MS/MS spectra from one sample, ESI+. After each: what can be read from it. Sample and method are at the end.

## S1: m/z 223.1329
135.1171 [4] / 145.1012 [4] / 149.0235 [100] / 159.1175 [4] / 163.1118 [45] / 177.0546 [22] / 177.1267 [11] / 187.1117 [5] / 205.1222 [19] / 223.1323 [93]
Likely formula C13H18O3 ([M+H]+, ion C13H19O3+). RT = 3.2 min

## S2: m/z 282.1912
79.0546 [5] <C6H7+> / 85.0649 [5] <C5H9O+> / 87.0445 [4] <C4H7O2+> / 89.0599 [33] <C4H9O2+> / 91.8917 [4] / 95.0494 [22] <C6H7O+> / 97.0650 [4] / 99.0439 [4] / 100.0756 [8] / 102.9775 [3] / 113.0599 [22] <C6H9O2+> / 116.9110 [4] / 119.0705 [16] <C5H11O3+> / 127.0755 [21] <C7H11O2+> / 133.0858 [14] <C6H13O3+> / 141.0546 [26] <C7H9O3+> / 145.0864 [11] <C7H13O3+> / 155.0704 [100] <C8H11O3+> / 165.0930 [4] / 173.0814 [7] / 177.1127 [7] <C8H17O4+> / 187.0971 [29] <C9H15O4+ (loss of C3H13NO2)> / 205.1072 [11] <C9H17O5+ (loss of C3H11NO)> / 219.1030 [7] / 219.1229 [15] <C10H19O5+ (loss of C2H9NO)> / 222.1134 [4] / 236.1291 [5] / 237.1298 [6] / 247.0977 [5] / 264.0873 [12] / 264.1221 [22] / 264.1624 [7] / 265.1071 [11]
Likely formula C12H24O6 ([M+NH4]+, ion C12H28NO6+). This scan alone may not settle the call. RT = 3.5 min.
Structure candidates for C12H24O6 [M+NH4]+, most likely first: 0.12 18-Crown-6, C1COCCOCCOCCOCCOCCO1; 0.88 none of these

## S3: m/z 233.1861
107.0855 [5] <C8H11+> / 125.0960 [6] <C8H13O+> / 135.0804 [6] / 142.1235 [4] / 147.0913 [12] / 152.1072 [6] <C9H14NO+ (loss of C2H11NO2)> / 153.0912 [8] / 170.1177 [100] <C9H16NO2+ (loss of C2H9NO)> / 188.1281 [12] <C9H18NO3+ (loss of C2H7N)>
Likely formula C11H21NO3 ([M+NH4]+, ion C11H25N2O3+). RT = 4.0 min.
Structure candidates for C11H21NO3 [M+NH4]+, most likely first: 0.08 CN(C)C(=O)CCCCCCCC(=O)O (in silico); 0.06 ethyl 9-amino-9-oxononanoate, CCOC(=O)CCCCCCCC(N)=O; 0.86 none of these

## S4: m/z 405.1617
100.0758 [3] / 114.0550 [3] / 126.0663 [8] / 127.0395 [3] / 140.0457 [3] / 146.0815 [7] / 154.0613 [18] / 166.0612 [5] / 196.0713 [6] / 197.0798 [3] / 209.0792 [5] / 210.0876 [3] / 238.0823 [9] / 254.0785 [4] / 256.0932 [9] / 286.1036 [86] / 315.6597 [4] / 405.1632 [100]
Small ions: 154.0613 C6H8N3O2+, 146.0815 C6H12NO3+, 126.0663 C5H8N3O+. Tentative formulas, best first: C15H25N4O9+ (90% of fragment height). RT = 2.9 min

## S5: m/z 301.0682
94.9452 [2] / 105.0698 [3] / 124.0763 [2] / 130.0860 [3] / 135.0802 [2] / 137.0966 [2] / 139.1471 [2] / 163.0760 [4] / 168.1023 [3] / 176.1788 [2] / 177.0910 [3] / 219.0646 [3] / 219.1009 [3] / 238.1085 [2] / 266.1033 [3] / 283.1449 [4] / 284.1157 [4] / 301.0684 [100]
Ion formula C14H14NaO6+; adduct and structure open. Another ion of the same compound would help confirm this. RT = 3.2 min

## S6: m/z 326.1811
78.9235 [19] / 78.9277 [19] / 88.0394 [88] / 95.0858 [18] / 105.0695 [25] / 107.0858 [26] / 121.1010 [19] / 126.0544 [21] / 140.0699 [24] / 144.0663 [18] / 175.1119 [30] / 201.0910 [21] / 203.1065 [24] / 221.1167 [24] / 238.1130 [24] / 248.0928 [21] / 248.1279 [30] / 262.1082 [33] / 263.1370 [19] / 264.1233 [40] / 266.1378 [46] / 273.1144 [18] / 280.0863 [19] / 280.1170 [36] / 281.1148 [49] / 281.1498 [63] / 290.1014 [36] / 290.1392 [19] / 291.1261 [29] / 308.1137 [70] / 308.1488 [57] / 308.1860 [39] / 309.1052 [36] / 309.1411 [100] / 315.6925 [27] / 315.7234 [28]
Small ions: 121.1010 C9H13+, 107.0858 C8H11+, 105.0695 C8H9+, 95.0858 C7H11+, 88.0394 C3H6NO2+. RT = 2.8 min

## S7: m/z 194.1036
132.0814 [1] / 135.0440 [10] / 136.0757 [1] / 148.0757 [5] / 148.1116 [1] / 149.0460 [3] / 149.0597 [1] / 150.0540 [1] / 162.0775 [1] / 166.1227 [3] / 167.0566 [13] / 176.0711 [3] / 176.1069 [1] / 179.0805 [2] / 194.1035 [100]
Reads as siloxane background ion. RT = 3.1 min

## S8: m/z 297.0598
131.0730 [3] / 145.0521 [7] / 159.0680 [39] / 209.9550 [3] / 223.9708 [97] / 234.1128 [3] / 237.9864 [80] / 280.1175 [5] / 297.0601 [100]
Precursor loses C3H9N to 237.9864. Tentative formulas, best first: C13H18BrN2O+ (66% of fragment height). Top candidate: [M+H]+ of C13H17BrN2O. If C13H18BrN2O+: assigned ions: 237.9864 C10H9BrNO+, 223.9708 C9H7BrNO+. RT = 3.6 min

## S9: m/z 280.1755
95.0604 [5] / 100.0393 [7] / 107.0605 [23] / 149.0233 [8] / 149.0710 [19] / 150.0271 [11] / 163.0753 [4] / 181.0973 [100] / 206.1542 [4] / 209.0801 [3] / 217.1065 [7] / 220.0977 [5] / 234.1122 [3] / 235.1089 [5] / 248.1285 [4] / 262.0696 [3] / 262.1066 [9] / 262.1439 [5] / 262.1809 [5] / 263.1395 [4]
Best ion formula, uncertain: C12H26NO6+. Another ion of the same compound would help confirm this. RT = 3.4 min

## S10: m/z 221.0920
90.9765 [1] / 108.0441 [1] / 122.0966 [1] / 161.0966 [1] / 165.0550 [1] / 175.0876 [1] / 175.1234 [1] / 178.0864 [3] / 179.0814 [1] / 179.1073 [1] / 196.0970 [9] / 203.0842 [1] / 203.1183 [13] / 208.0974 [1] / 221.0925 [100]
Best ion formula, uncertain: C11H13N2O3+. This spectrum alone may not be enough to confirm it. RT = 2.8 min

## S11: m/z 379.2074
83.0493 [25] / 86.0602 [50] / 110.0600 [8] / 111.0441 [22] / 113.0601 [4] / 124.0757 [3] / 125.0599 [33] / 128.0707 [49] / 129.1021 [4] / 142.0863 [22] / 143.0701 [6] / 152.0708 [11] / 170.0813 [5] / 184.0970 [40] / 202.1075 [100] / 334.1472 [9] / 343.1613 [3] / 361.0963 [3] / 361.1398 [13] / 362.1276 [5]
Tentative formulas, best first: C16H31N2O8+ (84% of fragment height). If C16H31N2O8+: fragment formulas: 202.1075 C9H16NO4+, 184.0970 C9H14NO3+, 170.0813 C8H12NO3+, 152.0708 C8H10NO2+, 143.0701 C7H11O3+, 142.0863 C7H12NO2+, 128.0707 C6H10NO2+, 125.0599 C7H9O2+, 113.0601 C6H9O2+, 111.0441 C6H7O2+, 110.0600 C6H8NO+, 86.0602 C4H8NO+, 83.0493 C5H7O+. RT = 2.7 min

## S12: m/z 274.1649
89.0595 [7] <C4H9O2+> / 96.0443 [8] / 99.0442 [5] <C5H7O2+> / 109.0649 [7] <C7H9O+> / 113.0597 [7] <C6H9O2+> / 122.0600 [12] / 124.0394 [100] / 126.0547 [17] / 133.1013 [11] <C10H13+> / 135.1169 [24] <C10H15+> / 138.0555 [9] / 147.1171 [46] <C11H15+> / 149.0963 [6] <C10H13O+> / 150.0551 [21] <C8H8NO2+> / 151.0392 [5] / 151.0754 [9] / 160.0972 [8] <C7H14NO3+> / 165.0909 [5] <C10H13O2+> / 166.0499 [14] / 168.0657 [8] / 175.1117 [9] <C12H15O+ (loss of CH9NO4)> / 179.1064 [9] <C11H15O2+ (loss of C2H9NO3)> / 180.0658 [11] / 182.0811 [32] / 183.0642 [6] / 193.0854 [18] <C11H13O3+ (loss of C2H11NO2)> / 193.1223 [71] <C12H17O2+ (loss of CH7NO3)> / 197.0814 [5] <C10H13O4+ (loss of C3H11NO)> / 198.0763 [15] / 211.0958 [22] <C11H15O4+ (loss of C2H9NO)> / 221.0817 [10] / 221.1178 [37] <C13H17O3+ (loss of 2 H2O + NH3)> / 239.0926 [19] / 239.1282 [35] <C13H19O4+ (loss of H2O + NH3)> / 257.1022 [22] / 257.1380 [9] <C13H21O5+ (loss of NH3)>
Best ion formula, uncertain: C13H24NO5+. RT = 3.6 min

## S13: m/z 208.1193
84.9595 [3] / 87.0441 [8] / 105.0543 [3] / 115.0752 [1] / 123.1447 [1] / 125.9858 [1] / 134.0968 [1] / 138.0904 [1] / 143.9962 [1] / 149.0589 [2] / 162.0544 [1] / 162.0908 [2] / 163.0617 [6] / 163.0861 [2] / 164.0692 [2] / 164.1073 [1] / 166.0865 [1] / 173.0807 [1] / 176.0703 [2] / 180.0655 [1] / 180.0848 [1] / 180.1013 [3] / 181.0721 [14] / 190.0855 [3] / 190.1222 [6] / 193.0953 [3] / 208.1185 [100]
Best ion formula, uncertain: C9H14N5O+. This spectrum alone may not be enough to confirm it. RT = 3.3 min

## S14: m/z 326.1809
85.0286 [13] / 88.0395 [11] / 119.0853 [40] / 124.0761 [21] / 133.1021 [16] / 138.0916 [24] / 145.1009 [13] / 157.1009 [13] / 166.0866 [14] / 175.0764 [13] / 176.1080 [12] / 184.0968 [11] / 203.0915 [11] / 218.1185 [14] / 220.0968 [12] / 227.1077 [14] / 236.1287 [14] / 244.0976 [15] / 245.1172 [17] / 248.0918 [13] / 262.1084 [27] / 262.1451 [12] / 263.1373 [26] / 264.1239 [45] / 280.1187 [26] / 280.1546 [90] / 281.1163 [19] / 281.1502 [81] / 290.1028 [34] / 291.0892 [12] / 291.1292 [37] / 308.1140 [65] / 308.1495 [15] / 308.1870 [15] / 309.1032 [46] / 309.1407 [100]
Small ions: 124.0761 C7H10NO+, 119.0853 C9H11+, 88.0395 C3H6NO2+, 85.0286 C4H5O2+. RT = 3.1 min

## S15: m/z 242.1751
78.9238 [1] / 78.9279 [1] / 81.0699 [1] <C6H9+> / 82.0651 [1] / 84.0441 [1] / 84.0810 [1] <C5H10N+> / 96.0809 [1] / 98.0963 [1] <C6H12N+> / 100.0758 [17] <C5H10NO+> / 109.0644 [1] / 114.0913 [1] <C6H12NO+> / 124.0758 [1] <C7H10NO+> / 138.1278 [10] <C9H16N+> / 182.0809 [1] / 188.1445 [1] / 192.0653 [1] / 200.0920 [2] / 210.0767 [1] / 224.0381 [1] / 224.0922 [3] / 224.1283 [1] / 224.1647 [5] <C13H22NO2+ (loss of H2O)> / 225.0770 [1] / 225.1126 [1] / 242.1752 [100] <C13H24NO3+ precursor>
Likely formula C13H23NO3 ([M+H]+, ion C13H24NO3+). RT = 3.0 min

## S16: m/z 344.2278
89.0598 [100] <C4H9O2+> / 133.0860 [74] <C6H13O3+> / 177.1122 [17] <C8H17O4+> / 239.1490 [4] <C10H23O6+> / 283.1754 [4] / 327.2015 [41] <C14H31O8+ (loss of NH3)>
[M+NH4]+ of C14H30O8, probably heptaethylene glycol, OCCOCCOCCOCCOCCOCCOCCO. Class: Organooxygen compounds. RT = 3.2 min.
Structure candidates for C14H30O8 [M+NH4]+, most likely first: 0.76 heptaethylene glycol, OCCOCCOCCOCCOCCOCCOCCO; 0.24 none of these

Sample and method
Source given for the study: Ocean Environmental Samples
Mass spectrometer: Q Exactive
Run details: method: Q Exactive LC-MS
Study: 220420 PlumesBlooms EnvMetabOrbi
